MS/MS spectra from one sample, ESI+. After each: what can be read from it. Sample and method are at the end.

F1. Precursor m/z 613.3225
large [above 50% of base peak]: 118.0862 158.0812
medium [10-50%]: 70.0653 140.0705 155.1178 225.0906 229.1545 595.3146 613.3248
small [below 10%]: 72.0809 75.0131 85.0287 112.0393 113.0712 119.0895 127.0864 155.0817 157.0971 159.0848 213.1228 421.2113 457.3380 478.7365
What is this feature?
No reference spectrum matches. Ranked ion formulas (unconfirmed): C32H45N4O8+, score 0.38. Low-mass fragments fit 158.0812 C7H12NO3+, 155.1178 C8H15N2O+, 140.0705 C7H10NO2+, 118.0862 C5H12NO2+, 112.0393 C5H6NO2+, 70.0653 C4H8N+. Eluted at 2.5 min.

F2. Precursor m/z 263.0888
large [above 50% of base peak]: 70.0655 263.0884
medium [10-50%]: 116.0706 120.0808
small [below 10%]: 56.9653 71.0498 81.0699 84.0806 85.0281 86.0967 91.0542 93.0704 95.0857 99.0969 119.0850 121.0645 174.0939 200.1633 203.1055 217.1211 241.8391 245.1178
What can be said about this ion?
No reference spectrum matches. Formula: undetermined. Low-mass fragments fit 121.0645 C8H9O+, 120.0808 C8H10N+, 119.0850 C9H11+, 116.0706 C5H10NO2+, 95.0857 C7H11+, 93.0704 C7H9+, 91.0542 C7H7+, 86.0967 C5H12N+, 85.0281 C4H5O2+, 84.0806 C5H10N+, 81.0699 C6H9+, 71.0498 C4H7O+, 70.0655 C4H8N+. Eluted at 2.6 min.

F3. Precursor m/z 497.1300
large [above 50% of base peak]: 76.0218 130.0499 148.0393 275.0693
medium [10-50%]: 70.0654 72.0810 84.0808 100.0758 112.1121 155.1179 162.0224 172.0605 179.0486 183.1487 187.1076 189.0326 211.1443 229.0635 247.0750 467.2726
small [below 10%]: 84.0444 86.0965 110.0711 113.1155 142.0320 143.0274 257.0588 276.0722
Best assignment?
Ion C20H25N4O9S+, likely [M+H]+ of C20H24N4O9S; structure open. Class: Carboxylic acids and derivatives. (p = 0.77). Eluted at 2.7 min.
Peak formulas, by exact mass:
  70.0654 C4H8N+
  72.0810 C4H10N+
  76.0218 C2H6NS+
  84.0444 C4H6NO+
  84.0808 C5H10N+
  86.0965 C5H12N+
  100.0758 C5H10NO+
  110.0711 C5H8N3+
  112.1121 C7H14N+
  130.0499 C5H8NO3+
  142.0320 C6H8NOS+
  143.0274 C5H7N2OS+
  148.0393 C8H6NO2+
  155.1179 C8H15N2O+
  162.0224 C5H8NO3S+
  172.0605 C7H10NO4+
  183.1487 C10H19N2O+
  187.1076 C8H15N2O3+
  211.1443 C11H19N2O2+
  229.0635 C9H13N2O3S+

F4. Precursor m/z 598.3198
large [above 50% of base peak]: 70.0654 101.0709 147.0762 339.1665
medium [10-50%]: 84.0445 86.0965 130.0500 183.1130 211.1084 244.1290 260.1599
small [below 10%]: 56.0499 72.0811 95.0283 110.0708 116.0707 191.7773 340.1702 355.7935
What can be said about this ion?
Ion C26H44N7O9+, likely [M+H]+ of C26H43N7O9; structure open. (p = 0.82). Eluted at 2.6 min.
Ranked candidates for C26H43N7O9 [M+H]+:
  CC(C)CC(NC(=O)C(CCC(N)=O)NC(=O)C(NC(=O)C1CCC(=O)N1)C(C)C)C(=O)NC(CCC(N)=O)C(=O)O (in silico): 10%
  something else: 90%
Peak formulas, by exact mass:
  56.0499 C3H6N+
  70.0654 C4H8N+
  72.0811 C4H10N+
  84.0445 C4H6NO+
  86.0965 C5H12N+
  101.0709 C4H9N2O+
  110.0708 C5H8N3+
  116.0707 C5H10NO2+
  130.0500 C5H8NO3+
  147.0762 C5H11N2O3+
  183.1130 C9H15N2O2+
  211.1084 C10H15N2O3+
  244.1290 C10H18N3O4+
  260.1599 C11H22N3O4+
  339.1665 C15H23N4O5+

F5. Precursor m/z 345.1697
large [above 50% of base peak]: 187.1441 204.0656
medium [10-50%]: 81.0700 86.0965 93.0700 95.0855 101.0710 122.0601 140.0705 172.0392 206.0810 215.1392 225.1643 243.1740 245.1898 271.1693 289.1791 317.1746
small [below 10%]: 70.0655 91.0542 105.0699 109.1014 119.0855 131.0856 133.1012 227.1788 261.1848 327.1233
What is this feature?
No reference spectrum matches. Formula: undetermined. Precursor loses CO to 317.1746, C2H2O3 to 271.1693. Low-mass fragments fit 140.0705 C7H10NO2+, 133.1012 C10H13+, 131.0856 C10H11+, 122.0601 C7H8NO+, 119.0855 C9H11+, 109.1014 C8H13+, 105.0699 C8H9+, 101.0710 C4H9N2O+, 95.0855 C7H11+, 93.0700 C7H9+, 91.0542 C7H7+, 86.0965 C5H12N+, 81.0700 C6H9+, 70.0655 C4H8N+. Eluted at 2.6 min.

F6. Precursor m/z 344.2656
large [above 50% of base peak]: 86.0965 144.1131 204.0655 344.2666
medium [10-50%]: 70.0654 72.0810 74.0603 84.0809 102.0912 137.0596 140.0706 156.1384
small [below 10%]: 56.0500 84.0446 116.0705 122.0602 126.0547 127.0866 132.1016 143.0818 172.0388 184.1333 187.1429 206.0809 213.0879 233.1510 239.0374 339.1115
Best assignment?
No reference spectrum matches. Formula: undetermined. Low-mass fragments fit 156.1384 C9H18NO+, 144.1131 C6H14N3O+, 143.0818 C6H11N2O2+, 140.0706 C7H10NO2+, 132.1016 C6H14NO2+, 127.0866 C6H11N2O+, 126.0547 C6H8NO2+, 122.0602 C7H8NO+, 116.0705 C5H10NO2+, 102.0912 C5H12NO+, 86.0965 C5H12N+, 84.0809 C5H10N+, 84.0446 C4H6NO+, 74.0603 C3H8NO+, 72.0810 C4H10N+, 70.0654 C4H8N+, 56.0500 C3H6N+. Eluted at 2.6 min.

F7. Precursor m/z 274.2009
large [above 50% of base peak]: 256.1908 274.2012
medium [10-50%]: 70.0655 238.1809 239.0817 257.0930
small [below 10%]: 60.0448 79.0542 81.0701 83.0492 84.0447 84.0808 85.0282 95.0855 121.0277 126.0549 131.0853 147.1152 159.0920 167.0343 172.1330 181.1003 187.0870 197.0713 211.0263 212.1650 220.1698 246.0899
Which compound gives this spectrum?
Ion C14H28NO4+, likely [M+H]+ of C14H27NO4; structure open. (p = 0.78). Eluted at 2.6 min.
Peak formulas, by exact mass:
  60.0448 C2H6NO+
  70.0655 C4H8N+
  79.0542 C6H7+
  81.0701 C6H9+
  84.0808 C5H10N+
  85.0282 C4H5O2+
  95.0855 C7H11+
  121.0277 C7H5O2+
  126.0549 C6H8NO2+
  131.0853 C10H11+
  172.1330 C9H18NO2+
  212.1650 C12H22NO2+ (loss of C2H6O2)
  220.1698 C14H22NO+ (loss of 3 H2O)
  238.1809 C14H24NO2+ (loss of 2 H2O)
  256.1908 C14H26NO3+ (loss of H2O)
  274.2012 C14H28NO4+ (precursor)

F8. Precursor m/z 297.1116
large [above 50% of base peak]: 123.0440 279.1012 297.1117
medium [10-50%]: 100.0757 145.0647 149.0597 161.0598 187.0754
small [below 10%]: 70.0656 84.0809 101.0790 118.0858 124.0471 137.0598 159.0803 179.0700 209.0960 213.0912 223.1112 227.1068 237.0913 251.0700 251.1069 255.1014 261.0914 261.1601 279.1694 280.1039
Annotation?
Ion C18H17O4+, likely [M+H]+ of C18H16O4; structure open. (p = 0.88). Eluted at 2.7 min.
Ranked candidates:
  Oc1cc(O)cc(C=CC=CC=Cc2cc(O)cc(O)c2)c1 as [M+H]+: 30%
  4'-Hydroxyenterolactone, O=C1OCC(Cc2ccc(O)c(O)c2)C1Cc1cccc(O)c1 as [M+H-H2O]+: 4%
  something else: 66%
Peak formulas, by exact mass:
  123.0440 C7H7O2+
  137.0598 C8H9O2+
  145.0647 C10H9O+
  149.0597 C9H9O2+
  159.0803 C11H11O+
  161.0598 C10H9O2+
  187.0754 C12H11O2+
  209.0960 C15H13O+ (loss of C3H4O3)
  213.0912 C14H13O2+ (loss of C4H4O2)
  223.1112 C16H15O+ (loss of C2H2O3)
  227.1068 C15H15O2+ (loss of C3H2O2)
  237.0913 C16H13O2+ (loss of C2H4O2)
  251.0700 C16H11O3+ (loss of C2H6O)
  251.1069 C17H15O2+ (loss of CH2O2)
  255.1014 C16H15O3+ (loss of C2H2O)
  261.0914 C18H13O2+ (loss of 2 H2O)
  279.1012 C18H15O3+ (loss of H2O)
  297.1117 C18H17O4+ (precursor)

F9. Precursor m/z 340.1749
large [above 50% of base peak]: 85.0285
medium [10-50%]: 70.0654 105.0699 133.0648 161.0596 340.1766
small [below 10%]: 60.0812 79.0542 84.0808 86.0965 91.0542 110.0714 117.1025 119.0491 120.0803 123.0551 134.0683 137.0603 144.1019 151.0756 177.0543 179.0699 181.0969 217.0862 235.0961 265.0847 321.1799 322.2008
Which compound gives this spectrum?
A weak lead: CAR 10:4;O2, C17H25NO6, [M+H]+. (p = 0.52). Eluted at 2.6 min.
Peak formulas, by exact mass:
  60.0812 C3H10N+
  70.0654 C4H8N+
  84.0808 C5H10N+
  85.0285 C4H5O2+
  86.0965 C5H12N+
  105.0699 C8H9+
  119.0491 C8H7O+
  133.0648 C9H9O+
  151.0756 C9H11O2+
  161.0596 C10H9O2+
  177.0543 C10H9O3+
  235.0961 C13H15O4+
  340.1766 C17H26NO6+ (precursor)

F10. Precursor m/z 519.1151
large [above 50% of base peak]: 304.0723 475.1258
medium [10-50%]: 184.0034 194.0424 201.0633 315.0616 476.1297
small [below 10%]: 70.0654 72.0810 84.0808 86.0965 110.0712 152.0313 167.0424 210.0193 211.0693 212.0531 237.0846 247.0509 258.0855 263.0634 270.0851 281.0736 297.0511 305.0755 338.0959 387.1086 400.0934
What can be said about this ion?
Ion C20H24N4NaO9S+, likely [M+Na]+ of C20H24N4O9S; structure open. Another ion of the same compound would help confirm this. (p = 0.75). Eluted at 2.7 min.
Peak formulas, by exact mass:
  70.0654 C4H8N+
  86.0965 C5H12N+
  194.0424 C7H9NNaO4+
  201.0633 C9H10N2NaO2+
  258.0855 C11H13N3NaO3+
  270.0851 C12H13N3NaO3+
  475.1258 C19H24N4NaO7S+ (loss of CO2)

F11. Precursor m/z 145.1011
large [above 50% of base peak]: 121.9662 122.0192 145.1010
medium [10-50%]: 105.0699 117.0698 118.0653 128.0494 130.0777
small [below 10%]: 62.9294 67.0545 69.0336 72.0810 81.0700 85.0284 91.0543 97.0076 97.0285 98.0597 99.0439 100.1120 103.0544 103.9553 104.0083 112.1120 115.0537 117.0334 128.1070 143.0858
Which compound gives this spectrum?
Tentative composition C11H13+. Eluted at 2.6 min.

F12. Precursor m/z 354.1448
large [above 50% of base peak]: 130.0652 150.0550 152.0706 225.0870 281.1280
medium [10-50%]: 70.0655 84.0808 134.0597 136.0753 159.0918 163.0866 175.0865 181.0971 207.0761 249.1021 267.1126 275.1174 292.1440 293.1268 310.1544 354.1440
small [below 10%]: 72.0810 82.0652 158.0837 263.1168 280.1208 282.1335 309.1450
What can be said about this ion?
Tentatively Cc1ncc(CO)c(C2NC(C(=O)O)Cc3c2[nH]c2ccccc32)c1O (C19H19N3O4, [M+H]+). (p = 0.52). Eluted at 2.6 min.
Ranked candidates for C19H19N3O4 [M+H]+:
  Cc1ncc(CO)c(C2NC(C(=O)O)Cc3c2[nH]c2ccccc32)c1O: 52%
  something else: 48%
Peak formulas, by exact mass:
  70.0655 C4H8N+
  72.0810 C4H10N+
  82.0652 C5H8N+
  84.0808 C5H10N+
  130.0652 C9H8N+
  134.0597 C8H8NO+
  136.0753 C8H10NO+
  150.0550 C8H8NO2+
  152.0706 C8H10NO2+
  159.0918 C10H11N2+
  163.0866 C9H11N2O+
  175.0865 C10H11N2O+
  181.0971 C9H13N2O2+
  207.0761 C10H11N2O3+
  225.0870 C10H13N2O4+
  249.1021 C16H13N2O+
  263.1168 C17H15N2O+ (loss of C2H5NO3)
  267.1126 C16H15N2O2+ (loss of C3H5NO2)
  275.1174 C18H15N2O+ (loss of CH5NO3)
  281.1280 C17H17N2O2+ (loss of C2H3NO2)
  292.1440 C18H18N3O+ (loss of CH2O3)
  310.1544 C18H20N3O2+ (loss of CO2)
  354.1440 C19H20N3O4+ (precursor)

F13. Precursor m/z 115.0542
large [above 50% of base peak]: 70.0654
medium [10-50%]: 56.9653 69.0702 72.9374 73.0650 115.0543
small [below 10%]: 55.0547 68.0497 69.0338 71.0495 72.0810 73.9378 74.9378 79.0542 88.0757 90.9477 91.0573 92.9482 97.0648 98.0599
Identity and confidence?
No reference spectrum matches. Formula: undetermined. Eluted at 2.6 min.

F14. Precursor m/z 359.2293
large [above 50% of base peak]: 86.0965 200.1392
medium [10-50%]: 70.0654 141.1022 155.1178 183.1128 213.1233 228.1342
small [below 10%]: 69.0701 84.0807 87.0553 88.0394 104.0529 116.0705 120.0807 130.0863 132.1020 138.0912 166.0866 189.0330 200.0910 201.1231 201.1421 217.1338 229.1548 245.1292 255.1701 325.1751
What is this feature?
[M+H]+ of C16H30N4O5; a weak lead is Asn-Leu-Ile, CCC(C)C(NC(=O)C(CC(C)C)NC(=O)C(N)CC(N)=O)C(=O)O or something close to it. (p = 0.52). Eluted at 2.6 min.
Peak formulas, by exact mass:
  70.0654 C4H8N+
  86.0965 C5H12N+
  87.0553 C3H7N2O+
  116.0705 C5H10NO2+
  120.0807 C8H10N+
  132.1020 C6H14NO2+
  141.1022 C7H13N2O+
  155.1178 C8H15N2O+
  166.0866 C9H12NO2+
  183.1128 C9H15N2O2+
  200.1392 C9H18N3O2+
  201.1231 C9H17N2O3+
  213.1233 C10H17N2O3+
  217.1338 C13H17N2O+
  228.1342 C10H18N3O3+
  229.1548 C11H21N2O3+
  245.1292 C14H17N2O2+

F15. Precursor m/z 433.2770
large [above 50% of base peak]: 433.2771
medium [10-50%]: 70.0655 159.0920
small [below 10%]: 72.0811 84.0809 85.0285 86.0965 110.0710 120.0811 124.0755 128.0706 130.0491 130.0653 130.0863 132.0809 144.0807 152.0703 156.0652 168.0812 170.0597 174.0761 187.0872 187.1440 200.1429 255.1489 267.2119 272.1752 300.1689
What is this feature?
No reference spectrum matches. Formula: undetermined. Low-mass fragments fit 174.0761 C7H12NO4+, 168.0812 C12H10N+, 159.0920 C10H11N2+, 156.0652 C7H10NO3+, 152.0703 C8H10NO2+, 144.0807 C10H10N+, 132.0809 C9H10N+, 130.0863 C6H12NO2+, 130.0653 C9H8N+, 128.0706 C6H10NO2+, 124.0755 C7H10NO+, 120.0811 C8H10N+, 110.0710 C5H8N3+, 86.0965 C5H12N+, 85.0285 C4H5O2+, 84.0809 C5H10N+, 72.0811 C4H10N+, 70.0655 C4H8N+. Eluted at 2.7 min.

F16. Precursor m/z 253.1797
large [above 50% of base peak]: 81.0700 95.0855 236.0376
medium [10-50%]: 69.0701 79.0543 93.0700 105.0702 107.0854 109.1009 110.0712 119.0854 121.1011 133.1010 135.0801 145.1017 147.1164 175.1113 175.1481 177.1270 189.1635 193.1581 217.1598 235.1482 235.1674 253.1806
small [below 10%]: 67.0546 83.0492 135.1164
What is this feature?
Ion C15H25O3+, likely [M+H]+ of C15H24O3; structure open. (p = 0.86). Eluted at 2.6 min.
Peak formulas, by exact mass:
  67.0546 C5H7+
  69.0701 C5H9+
  79.0543 C6H7+
  81.0700 C6H9+
  83.0492 C5H7O+
  93.0700 C7H9+
  95.0855 C7H11+
  105.0702 C8H9+
  107.0854 C8H11+
  109.1009 C8H13+
  119.0854 C9H11+
  121.1011 C9H13+
  133.1010 C10H13+
  135.0801 C9H11O+
  135.1164 C10H15+
  147.1164 C11H15+
  175.1113 C12H15O+ (loss of C3H10O2)
  175.1481 C13H19+ (loss of C2H6O3)
  177.1270 C12H17O+ (loss of C3H8O2)
  189.1635 C14H21+ (loss of CH2O2 + H2O)
  193.1581 C13H21O+ (loss of C2H4O2)
  253.1806 C15H25O3+ (precursor)

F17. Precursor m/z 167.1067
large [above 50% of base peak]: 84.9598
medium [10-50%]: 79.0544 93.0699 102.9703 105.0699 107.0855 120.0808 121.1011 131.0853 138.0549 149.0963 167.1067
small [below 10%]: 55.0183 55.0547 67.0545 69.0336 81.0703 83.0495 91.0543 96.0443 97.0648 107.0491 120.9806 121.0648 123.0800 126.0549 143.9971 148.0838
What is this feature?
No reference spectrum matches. Formula: undetermined. Precursor loses H2O to 149.0963, 2 H2O to 131.0853, CH2O2 to 121.1011, C2H4O2 to 107.0855. Low-mass fragments fit 149.0963 C10H13O+, 121.1011 C9H13+, 121.0648 C8H9O+, 120.0808 C8H10N+, 107.0855 C8H11+, 107.0491 C7H7O+, 105.0699 C8H9+, 96.0443 C5H6NO+, 93.0699 C7H9+, 91.0543 C7H7+, 79.0544 C6H7+. Eluted at 2.6 min.

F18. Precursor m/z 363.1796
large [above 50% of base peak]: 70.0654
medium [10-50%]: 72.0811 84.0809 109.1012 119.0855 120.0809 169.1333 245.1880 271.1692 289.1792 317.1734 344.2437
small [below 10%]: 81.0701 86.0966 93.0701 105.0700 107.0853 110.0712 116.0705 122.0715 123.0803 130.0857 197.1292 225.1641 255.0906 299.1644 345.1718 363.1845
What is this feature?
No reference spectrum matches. Formula: undetermined. Precursor loses CH2O2 to 317.1734, C2H2O3 to 289.1792. Low-mass fragments fit 169.1333 C9H17N2O+, 123.0803 C8H11O+, 122.0715 C6H8N3+, 120.0809 C8H10N+, 119.0855 C9H11+, 116.0705 C5H10NO2+, 110.0712 C5H8N3+, 109.1012 C8H13+, 107.0853 C8H11+, 105.0700 C8H9+, 93.0701 C7H9+, 86.0966 C5H12N+, 84.0809 C5H10N+, 81.0701 C6H9+, 72.0811 C4H10N+, 70.0654 C4H8N+. Eluted at 2.7 min.

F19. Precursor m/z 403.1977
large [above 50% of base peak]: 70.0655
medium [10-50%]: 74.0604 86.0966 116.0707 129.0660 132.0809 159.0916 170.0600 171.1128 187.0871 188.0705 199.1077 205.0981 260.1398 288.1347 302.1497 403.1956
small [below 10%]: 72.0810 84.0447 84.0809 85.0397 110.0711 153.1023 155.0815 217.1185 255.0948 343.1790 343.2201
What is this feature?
[M+H]+ of C20H26N4O5; a weak lead is CC(O)C(N)C(=O)NC(Cc1c[nH]c2ccccc12)C(=O)N1CCCC1C(=O)O or something close to it. Class: Carboxylic acids and derivatives. (p = 0.52). Eluted at 2.6 min.
Ranked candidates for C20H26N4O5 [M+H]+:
  CC(O)C(N)C(=O)NC(Cc1c[nH]c2ccccc12)C(=O)N1CCCC1C(=O)O: 35%
  CC(O)C(N)C(=O)N1CCCC1C(=O)NC(Cc1c[nH]c2ccccc12)C(=O)O: 4%
  something else: 61%
Peak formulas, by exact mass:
  70.0655 C4H8N+
  74.0604 C3H8NO+
  84.0809 C5H10N+
  86.0966 C5H12N+
  110.0711 C5H8N3+
  116.0707 C5H10NO2+
  129.0660 C5H9N2O2+
  132.0809 C9H10N+
  159.0916 C10H11N2+
  170.0600 C11H8NO+
  171.1128 C8H15N2O2+
  187.0871 C11H11N2O+
  188.0705 C11H10NO2+
  199.1077 C9H15N2O3+
  205.0981 C11H13N2O2+
  217.1185 C9H17N2O4+
  260.1398 C14H18N3O2+
  288.1347 C15H18N3O3+
  302.1497 C16H20N3O3+
  403.1956 C20H27N4O5+ (precursor)

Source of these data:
Source: Homo sapiens
Instrument: Q Exactive
Preparation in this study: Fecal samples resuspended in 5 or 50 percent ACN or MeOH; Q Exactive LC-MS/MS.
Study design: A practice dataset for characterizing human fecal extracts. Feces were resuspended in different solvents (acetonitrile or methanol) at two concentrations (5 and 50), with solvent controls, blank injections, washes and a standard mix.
Material: feces
Extract: 5% acetonitrile
Title: Fecal characterization test dataset
